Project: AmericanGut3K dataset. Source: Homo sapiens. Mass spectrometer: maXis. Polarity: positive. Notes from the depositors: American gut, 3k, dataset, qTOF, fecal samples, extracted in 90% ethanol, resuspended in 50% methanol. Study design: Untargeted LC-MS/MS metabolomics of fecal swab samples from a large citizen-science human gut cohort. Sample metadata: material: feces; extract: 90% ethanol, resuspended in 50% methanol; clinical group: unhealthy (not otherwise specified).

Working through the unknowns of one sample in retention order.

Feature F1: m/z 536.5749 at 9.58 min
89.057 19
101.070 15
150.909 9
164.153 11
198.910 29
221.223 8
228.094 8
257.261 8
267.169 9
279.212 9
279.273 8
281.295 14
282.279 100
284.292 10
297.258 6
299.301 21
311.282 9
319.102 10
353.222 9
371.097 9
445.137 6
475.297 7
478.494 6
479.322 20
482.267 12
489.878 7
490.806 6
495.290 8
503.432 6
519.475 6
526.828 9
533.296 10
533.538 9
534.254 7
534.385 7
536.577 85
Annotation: Best ion formula, uncertain: C36H74NO+. A better scan would help confirm this.

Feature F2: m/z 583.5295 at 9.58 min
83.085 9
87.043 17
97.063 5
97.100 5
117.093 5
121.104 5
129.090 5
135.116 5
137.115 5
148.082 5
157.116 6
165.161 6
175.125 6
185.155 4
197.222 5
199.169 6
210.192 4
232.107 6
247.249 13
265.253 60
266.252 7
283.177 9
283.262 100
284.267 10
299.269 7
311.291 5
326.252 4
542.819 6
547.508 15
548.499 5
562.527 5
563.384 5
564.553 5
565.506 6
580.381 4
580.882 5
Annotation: Assigned ions: 547.508 C36H67O3+, 283.262 C18H35O2+, 265.253 C18H33O+, 87.043 C4H7O2+. Likely formula C36H70O5 ([M+H]+, ion C36H71O5+).
Structure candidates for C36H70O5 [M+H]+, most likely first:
  2-(2-hexadecanoyloxyethoxy)ethyl hexadecanoate, CCCCCCCCCCCCCCCC(=O)OCCOCCOC(=O)CCCCCCCCCCCCCCC: 18%
  12-(12-hydroxyoctadecanoyloxy)octadecanoic acid, CCCCCCC(O)CCCCCCCCCCC(=O)OC(CCCCCC)CCCCCCCCCCC(=O)O: 17%
  12-(7-hydroxyoctadecanoyloxy)octadecanoic acid, CCCCCCCCCCCC(O)CCCCCC(=O)OC(CCCCCC)CCCCCCCCCCC(=O)O: 4%
  not listed: 61%

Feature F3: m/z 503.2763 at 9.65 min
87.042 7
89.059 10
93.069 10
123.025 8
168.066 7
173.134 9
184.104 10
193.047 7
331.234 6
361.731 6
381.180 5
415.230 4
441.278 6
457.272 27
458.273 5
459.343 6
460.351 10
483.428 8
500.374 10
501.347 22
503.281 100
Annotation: Precursor loses CH2O2 to 457.272. Low-mass fragments fit 93.069 C7H9+, 89.059 C4H9O2+. Possible markers: 89.059 (polyethylene glycol unit).

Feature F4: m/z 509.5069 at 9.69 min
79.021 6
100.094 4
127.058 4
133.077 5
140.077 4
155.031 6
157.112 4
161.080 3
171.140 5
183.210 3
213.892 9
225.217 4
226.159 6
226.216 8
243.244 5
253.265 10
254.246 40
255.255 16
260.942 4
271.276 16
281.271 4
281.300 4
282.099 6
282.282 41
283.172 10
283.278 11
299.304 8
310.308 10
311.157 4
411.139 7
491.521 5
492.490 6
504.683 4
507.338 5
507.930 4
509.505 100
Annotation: Best ion formula, uncertain: C32H65N2O2+. A better scan would help confirm this.

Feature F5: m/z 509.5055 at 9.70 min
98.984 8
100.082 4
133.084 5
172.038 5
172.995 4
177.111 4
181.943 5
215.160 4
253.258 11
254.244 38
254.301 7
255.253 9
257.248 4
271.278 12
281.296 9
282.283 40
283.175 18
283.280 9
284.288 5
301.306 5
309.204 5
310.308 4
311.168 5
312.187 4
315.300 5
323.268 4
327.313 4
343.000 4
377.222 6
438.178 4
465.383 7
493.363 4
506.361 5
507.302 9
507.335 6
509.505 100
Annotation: Best ion formula, uncertain: C32H65N2O2+. A better scan would help confirm this.

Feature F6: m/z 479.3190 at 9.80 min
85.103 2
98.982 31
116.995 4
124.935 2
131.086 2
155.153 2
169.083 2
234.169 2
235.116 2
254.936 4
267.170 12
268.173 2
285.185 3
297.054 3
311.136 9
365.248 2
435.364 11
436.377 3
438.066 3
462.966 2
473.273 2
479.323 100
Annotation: Low-mass fragments fit 155.153 C9H19N2+, 131.086 C10H11+.

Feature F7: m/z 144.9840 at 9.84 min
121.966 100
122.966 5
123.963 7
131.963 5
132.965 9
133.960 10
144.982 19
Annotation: Likely inorganic or metal-containing ion.

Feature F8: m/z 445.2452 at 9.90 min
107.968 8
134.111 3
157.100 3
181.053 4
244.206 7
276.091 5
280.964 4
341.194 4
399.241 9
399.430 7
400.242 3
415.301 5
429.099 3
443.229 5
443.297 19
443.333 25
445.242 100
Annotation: Precursor loses CH2O2 to 399.241. Low-mass fragments fit 157.100 C12H13+.
